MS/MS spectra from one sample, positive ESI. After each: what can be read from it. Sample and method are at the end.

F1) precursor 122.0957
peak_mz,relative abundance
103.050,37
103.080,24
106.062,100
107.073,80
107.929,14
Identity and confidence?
Ion formula probably C8H12N+. Much of the strong signal is not assigned to this ion. tR 7.6 min.

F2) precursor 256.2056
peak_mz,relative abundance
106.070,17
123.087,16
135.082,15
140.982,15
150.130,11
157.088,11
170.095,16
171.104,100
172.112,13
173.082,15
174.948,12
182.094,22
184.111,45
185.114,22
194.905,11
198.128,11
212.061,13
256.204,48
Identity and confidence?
Ion formula probably C18H26N+. tR 5.5 min.

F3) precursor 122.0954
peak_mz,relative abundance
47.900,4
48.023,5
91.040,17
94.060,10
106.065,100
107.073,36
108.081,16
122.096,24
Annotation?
Tentatively N,N-Dimethylaniline, CN(C)c1ccccc1 (C8H11N, [M+H]+). Class: Pyridines and derivatives. tR 8.7 min.
Fragment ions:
- 106.065 C7H8N+ (loss of CH4)
- 108.081 C7H10N+ (loss of CH2)
- 122.096 precursor
Chance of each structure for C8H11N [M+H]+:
- N,N-Dimethylaniline, CN(C)c1ccccc1 (0.57)
- 2,4,6-Trimethylpyridine, Cc1cc(C)nc(C)c1 (0.05)
- other (0.38)

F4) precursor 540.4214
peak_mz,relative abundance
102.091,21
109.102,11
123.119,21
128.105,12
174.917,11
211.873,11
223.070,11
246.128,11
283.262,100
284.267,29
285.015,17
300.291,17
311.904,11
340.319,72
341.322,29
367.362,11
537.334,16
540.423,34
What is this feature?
Ion formula probably C31H58NO6+. A better scan would help confirm this. tR 6.1 min.
Fragment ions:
- 102.091 C5H12NO+
- 109.102 C8H13+
- 128.105 C7H14NO+
- 283.262 C18H35O2+
- 300.291 C18H38NO2+
- 340.319 C21H42NO2+
- 540.423 precursor

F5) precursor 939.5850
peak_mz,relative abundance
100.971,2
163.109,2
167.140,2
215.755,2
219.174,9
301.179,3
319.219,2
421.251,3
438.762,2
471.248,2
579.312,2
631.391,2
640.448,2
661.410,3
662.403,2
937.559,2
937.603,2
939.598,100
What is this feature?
Ion formula probably C56H86NaO6P2+. Another ion of the same compound would help confirm this. tR 8.2 min.
Fragment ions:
- 163.109 C9H16NaO+
- 167.140 C9H20NaO+
- 219.174 C15H23O+

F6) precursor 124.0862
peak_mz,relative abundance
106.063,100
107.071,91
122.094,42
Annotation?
Ion formula probably C6H10N3+. A better scan would help confirm this. Much of the strong signal is not assigned to this ion. tR 8.0 min.

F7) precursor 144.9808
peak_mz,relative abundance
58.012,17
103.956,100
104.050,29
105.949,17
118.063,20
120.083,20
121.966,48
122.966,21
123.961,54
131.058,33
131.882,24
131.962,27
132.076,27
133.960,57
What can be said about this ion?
Likely inorganic or metal-containing ion. tR 8.7 min.

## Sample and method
Acquired on: maXis
Preparation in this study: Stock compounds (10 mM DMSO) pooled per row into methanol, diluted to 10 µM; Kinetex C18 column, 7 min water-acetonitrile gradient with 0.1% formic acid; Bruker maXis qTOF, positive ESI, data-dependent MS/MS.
Run type: standard
Dose: 10 µM
Extract: methanol
Dataset: NIH Pharmacologically Active Library
